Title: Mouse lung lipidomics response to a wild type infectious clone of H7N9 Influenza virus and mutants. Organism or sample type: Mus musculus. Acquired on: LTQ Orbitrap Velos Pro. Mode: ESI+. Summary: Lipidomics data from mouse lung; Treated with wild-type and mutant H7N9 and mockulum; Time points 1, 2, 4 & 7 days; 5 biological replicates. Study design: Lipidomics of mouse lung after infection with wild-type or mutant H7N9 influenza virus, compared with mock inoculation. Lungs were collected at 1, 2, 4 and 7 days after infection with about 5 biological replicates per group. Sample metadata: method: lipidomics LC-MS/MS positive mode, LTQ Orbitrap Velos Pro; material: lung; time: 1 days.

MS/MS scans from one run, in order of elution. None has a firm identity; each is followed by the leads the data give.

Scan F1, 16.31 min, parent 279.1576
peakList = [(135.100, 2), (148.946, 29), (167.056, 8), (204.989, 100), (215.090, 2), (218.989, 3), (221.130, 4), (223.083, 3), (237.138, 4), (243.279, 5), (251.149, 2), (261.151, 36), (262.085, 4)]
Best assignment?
Ion formula C16H23O4+; adduct and structure open. A better scan would help confirm this. Much of the strong signal is not assigned to this ion.

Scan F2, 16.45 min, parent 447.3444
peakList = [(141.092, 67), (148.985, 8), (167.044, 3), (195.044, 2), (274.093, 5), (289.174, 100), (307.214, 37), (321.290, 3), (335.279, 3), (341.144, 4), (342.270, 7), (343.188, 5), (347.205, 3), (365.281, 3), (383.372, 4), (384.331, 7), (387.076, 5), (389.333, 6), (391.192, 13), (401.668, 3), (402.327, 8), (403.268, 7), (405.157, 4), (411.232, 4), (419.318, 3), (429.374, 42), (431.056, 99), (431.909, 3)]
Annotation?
Ion formula probably C28H47O4+. Much of the strong signal is not assigned to this ion.

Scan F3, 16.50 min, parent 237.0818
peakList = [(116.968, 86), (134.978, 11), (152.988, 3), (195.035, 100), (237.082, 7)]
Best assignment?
Reads as calcium adduct ion (CaC8H21O3S+).

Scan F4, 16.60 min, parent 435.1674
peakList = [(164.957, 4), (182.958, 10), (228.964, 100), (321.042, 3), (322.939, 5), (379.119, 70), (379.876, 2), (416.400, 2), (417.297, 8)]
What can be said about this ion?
C19H33O7P2+; most likely C19H32O7P2 as [M+H]+. No structure assigned. Class: Benzene and substituted derivatives. A better scan would help confirm this.
Peak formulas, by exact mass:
  228.964: C4H7O7P2+
Ranked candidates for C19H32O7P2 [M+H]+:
  CC(C)(C)c1ccc(OP2OCC(CO)(COP(O)O)CO2)c(C(C)(C)C)c1 (in silico) (16%)
  none of these (84%)

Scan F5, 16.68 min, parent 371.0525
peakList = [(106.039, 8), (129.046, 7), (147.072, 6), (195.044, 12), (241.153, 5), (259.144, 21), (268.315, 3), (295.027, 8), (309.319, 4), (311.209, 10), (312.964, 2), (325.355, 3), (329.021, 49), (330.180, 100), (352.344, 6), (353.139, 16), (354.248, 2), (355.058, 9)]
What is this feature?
Reads as metal adduct ion. A better scan would help confirm this.

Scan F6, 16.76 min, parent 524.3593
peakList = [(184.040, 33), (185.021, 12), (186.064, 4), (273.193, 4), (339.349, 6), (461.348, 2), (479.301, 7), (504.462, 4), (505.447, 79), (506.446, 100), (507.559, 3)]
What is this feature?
Ion formula probably C26H53NO7P+. The selected precursor is its M+2 isotope peak.

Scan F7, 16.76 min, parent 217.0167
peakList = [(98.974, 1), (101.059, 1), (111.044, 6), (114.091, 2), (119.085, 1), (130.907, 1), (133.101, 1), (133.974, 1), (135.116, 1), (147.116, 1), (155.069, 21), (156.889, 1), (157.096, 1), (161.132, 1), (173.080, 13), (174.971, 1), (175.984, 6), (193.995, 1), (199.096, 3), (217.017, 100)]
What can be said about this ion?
Fragments with one fitting formula: 111.044 C6H7O2+.

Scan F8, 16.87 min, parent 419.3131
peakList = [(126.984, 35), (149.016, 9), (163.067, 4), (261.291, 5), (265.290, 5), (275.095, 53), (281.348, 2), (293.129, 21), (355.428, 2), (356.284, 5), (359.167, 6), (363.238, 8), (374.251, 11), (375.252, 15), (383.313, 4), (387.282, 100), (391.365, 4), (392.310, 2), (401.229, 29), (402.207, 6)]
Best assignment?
Ion formula probably C26H43O4+. A better scan would help confirm this. Much of the strong signal is not assigned to this ion.

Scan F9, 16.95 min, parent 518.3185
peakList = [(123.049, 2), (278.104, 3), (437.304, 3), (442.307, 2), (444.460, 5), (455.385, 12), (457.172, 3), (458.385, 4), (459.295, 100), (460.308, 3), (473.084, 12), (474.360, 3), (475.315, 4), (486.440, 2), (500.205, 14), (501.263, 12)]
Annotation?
Ion formula C24H50NNaO7P+; adduct and structure open. A better scan would help confirm this. Much of the strong signal is not assigned to this ion.

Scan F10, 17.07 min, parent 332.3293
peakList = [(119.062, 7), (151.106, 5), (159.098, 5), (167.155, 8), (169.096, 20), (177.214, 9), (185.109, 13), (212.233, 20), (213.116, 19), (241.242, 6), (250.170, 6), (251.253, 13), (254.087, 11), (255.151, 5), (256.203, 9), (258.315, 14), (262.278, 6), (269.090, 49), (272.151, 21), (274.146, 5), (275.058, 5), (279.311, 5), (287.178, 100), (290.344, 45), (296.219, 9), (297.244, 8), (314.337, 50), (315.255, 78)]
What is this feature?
Ion formula probably C23H42N+. Much of the strong signal is not assigned to this ion.

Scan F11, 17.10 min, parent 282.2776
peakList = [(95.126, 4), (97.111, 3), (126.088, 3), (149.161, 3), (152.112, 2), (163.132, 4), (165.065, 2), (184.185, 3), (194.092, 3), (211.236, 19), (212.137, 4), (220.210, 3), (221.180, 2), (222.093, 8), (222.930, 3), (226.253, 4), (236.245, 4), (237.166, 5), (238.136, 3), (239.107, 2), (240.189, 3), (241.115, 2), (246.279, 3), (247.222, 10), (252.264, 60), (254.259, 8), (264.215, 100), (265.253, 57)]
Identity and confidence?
Ion formula probably C18H36NO+. A better scan would help confirm this. Much of the strong signal is not assigned to this ion.

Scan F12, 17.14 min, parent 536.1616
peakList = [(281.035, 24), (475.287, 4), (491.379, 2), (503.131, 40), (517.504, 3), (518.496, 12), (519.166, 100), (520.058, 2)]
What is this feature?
Reads as siloxane background ion. A better scan would help confirm this.

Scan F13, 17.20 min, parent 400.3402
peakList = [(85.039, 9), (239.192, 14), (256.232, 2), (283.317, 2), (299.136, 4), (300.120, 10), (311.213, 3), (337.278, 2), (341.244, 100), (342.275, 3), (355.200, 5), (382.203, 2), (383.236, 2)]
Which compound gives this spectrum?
Ion formula probably C23H46NO4+. A better scan would help confirm this. Much of the strong signal is not assigned to this ion.

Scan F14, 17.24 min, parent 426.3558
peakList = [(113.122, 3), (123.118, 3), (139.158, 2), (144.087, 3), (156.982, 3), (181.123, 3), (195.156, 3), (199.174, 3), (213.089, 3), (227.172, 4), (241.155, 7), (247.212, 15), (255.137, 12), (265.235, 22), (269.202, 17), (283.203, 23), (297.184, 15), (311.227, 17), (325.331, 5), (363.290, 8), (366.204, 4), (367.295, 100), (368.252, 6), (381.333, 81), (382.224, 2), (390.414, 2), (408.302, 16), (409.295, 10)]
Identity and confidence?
Ion formula probably C25H48NO4+. A better scan would help confirm this. Much of the strong signal is not assigned to this ion.

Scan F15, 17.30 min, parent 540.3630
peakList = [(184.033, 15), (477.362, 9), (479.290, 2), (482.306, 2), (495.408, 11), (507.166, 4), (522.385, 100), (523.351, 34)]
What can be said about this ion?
Ion formula C26H55NO8P+; adduct and structure open. A better scan would help confirm this. Much of the strong signal is not assigned to this ion.

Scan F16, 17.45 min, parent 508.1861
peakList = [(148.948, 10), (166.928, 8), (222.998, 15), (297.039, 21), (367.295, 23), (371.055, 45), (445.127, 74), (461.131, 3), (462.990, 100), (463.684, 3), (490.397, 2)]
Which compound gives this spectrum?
Reads as siloxane background ion. A better scan would help confirm this.

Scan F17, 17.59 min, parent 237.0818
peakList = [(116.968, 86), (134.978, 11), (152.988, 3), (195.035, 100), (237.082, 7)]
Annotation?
Reads as calcium adduct ion (CaC8H21O3S+).

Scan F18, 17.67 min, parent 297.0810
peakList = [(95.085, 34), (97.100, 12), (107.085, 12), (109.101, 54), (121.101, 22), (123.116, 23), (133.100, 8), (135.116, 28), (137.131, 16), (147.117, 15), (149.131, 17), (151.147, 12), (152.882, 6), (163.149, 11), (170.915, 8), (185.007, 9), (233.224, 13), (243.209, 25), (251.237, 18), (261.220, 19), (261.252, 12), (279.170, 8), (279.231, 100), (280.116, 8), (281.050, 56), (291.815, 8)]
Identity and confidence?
Reads as siloxane background ion. A better scan would help confirm this.

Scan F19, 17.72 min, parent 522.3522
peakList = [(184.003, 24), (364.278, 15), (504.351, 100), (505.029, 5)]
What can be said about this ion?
Ion formula C26H53NO7P+; adduct and structure open. A better scan would help confirm this. Much of the strong signal is not assigned to this ion.
